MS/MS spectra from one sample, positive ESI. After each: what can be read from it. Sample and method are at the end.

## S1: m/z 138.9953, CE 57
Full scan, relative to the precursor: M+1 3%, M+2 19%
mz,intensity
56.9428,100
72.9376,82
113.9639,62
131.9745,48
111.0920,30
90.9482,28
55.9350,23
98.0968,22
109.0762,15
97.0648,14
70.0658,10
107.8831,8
Likely inorganic or metal-containing ion. It comes off at 31 s.

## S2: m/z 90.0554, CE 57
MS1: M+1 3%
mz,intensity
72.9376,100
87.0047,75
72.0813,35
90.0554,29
Ion formula probably C3H8NO2+. Much of the strong signal is not assigned to this ion. It comes off at 34 s.

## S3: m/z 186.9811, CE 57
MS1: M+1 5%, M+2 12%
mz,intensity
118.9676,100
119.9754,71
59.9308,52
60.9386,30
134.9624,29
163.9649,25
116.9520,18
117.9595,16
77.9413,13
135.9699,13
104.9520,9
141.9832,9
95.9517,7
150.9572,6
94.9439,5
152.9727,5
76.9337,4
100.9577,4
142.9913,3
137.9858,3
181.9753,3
Likely inorganic or metal-containing ion. It comes off at 32 s.

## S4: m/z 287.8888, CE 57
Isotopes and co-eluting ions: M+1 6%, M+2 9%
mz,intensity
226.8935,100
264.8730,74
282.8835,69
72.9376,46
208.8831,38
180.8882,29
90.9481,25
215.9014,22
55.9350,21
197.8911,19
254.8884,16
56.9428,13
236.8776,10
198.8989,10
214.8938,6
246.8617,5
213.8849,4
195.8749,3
Likely inorganic or metal-containing ion. It comes off at 31 s.

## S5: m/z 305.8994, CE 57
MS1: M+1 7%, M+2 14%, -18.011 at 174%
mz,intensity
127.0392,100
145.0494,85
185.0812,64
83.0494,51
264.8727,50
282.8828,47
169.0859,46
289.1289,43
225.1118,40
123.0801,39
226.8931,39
Likely inorganic or metal-containing ion. A better scan would help confirm this. It comes off at 33 s.

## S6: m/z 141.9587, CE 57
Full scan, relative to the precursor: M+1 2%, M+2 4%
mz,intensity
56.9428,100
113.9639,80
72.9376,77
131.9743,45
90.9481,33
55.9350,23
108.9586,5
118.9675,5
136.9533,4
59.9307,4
Likely inorganic or metal-containing ion. It comes off at 33 s.

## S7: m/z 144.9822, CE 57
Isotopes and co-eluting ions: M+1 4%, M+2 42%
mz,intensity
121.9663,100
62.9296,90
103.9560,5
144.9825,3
Likely inorganic or metal-containing ion. It comes off at 29 s.

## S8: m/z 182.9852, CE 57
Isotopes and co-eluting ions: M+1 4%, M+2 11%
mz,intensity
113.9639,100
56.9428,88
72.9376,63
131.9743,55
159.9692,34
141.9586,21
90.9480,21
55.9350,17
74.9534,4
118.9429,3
Likely inorganic or metal-containing ion. It comes off at 34 s.

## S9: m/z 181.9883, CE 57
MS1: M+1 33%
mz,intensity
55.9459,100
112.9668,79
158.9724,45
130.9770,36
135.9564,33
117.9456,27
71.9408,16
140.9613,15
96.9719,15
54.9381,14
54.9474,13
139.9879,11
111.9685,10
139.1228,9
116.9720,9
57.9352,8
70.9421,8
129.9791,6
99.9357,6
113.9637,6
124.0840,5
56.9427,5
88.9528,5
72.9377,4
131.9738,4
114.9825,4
Likely inorganic or metal-containing ion. It comes off at 30 s.

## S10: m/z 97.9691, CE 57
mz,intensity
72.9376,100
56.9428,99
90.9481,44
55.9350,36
Likely inorganic or metal-containing ion. It comes off at 33 s.

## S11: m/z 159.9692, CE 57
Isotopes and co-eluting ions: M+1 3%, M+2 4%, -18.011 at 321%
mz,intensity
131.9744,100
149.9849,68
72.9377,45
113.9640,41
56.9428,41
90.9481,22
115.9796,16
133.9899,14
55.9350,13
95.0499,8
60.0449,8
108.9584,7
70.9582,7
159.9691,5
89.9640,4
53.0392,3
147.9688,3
Likely inorganic or metal-containing ion. It comes off at 31 s.

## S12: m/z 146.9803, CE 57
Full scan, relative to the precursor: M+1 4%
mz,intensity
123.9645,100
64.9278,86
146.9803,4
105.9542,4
Likely inorganic or metal-containing ion. It comes off at 32 s.

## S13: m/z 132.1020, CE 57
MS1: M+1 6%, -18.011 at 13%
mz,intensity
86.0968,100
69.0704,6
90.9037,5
Likely formula C6H13NO2 ([M+H]+, ion C6H14NO2+). Class: Carboxylic acids and derivatives. It comes off at 31 s.
Annotated peaks: 69.0704: C5H9+ | 86.0968: C5H12N+
Possible structures for C6H13NO2 [M+H]+ (probability): 0.30 Leucine, CC(C)CC(N)C(=O)O | 0.06 Isoleucine, CCC(C)C(N)C(=O)O | 0.64 something else

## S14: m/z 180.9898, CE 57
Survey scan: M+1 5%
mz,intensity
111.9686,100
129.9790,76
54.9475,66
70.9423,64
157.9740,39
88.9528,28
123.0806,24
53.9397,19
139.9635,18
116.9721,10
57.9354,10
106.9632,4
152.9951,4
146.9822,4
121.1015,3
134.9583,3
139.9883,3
Likely inorganic or metal-containing ion. It comes off at 32 s.

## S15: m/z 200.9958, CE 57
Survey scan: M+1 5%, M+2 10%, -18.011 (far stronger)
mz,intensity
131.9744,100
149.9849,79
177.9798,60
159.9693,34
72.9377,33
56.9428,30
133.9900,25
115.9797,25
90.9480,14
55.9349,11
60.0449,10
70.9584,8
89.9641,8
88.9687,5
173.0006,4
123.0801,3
Likely inorganic or metal-containing ion. It comes off at 32 s.

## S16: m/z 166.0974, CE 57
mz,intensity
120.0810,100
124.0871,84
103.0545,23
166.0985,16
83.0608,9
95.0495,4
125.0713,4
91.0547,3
Likely formula C8H11N3O ([M+H]+, ion C8H12N3O+). The spectrum may be mixed. It comes off at 31 s.

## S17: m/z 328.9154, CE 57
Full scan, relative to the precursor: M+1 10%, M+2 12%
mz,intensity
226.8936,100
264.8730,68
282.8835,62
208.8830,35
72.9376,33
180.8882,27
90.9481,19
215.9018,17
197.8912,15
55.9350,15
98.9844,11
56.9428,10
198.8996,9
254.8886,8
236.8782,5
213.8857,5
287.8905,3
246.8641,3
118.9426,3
Likely inorganic or metal-containing ion. It comes off at 30 s.

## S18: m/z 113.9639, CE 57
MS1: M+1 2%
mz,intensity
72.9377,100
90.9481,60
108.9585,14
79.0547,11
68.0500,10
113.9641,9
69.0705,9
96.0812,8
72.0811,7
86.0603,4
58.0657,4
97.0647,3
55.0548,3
Reads as iron adduct ion (FeC2H4NO+). It comes off at 32 s.

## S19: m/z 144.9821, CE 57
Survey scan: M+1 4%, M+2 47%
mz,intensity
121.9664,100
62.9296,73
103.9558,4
Likely inorganic or metal-containing ion. It comes off at 34 s.

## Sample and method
Instrument: Thermo Q Exactive HF hybrid Orbitrap
Run details: run type: blank
Study: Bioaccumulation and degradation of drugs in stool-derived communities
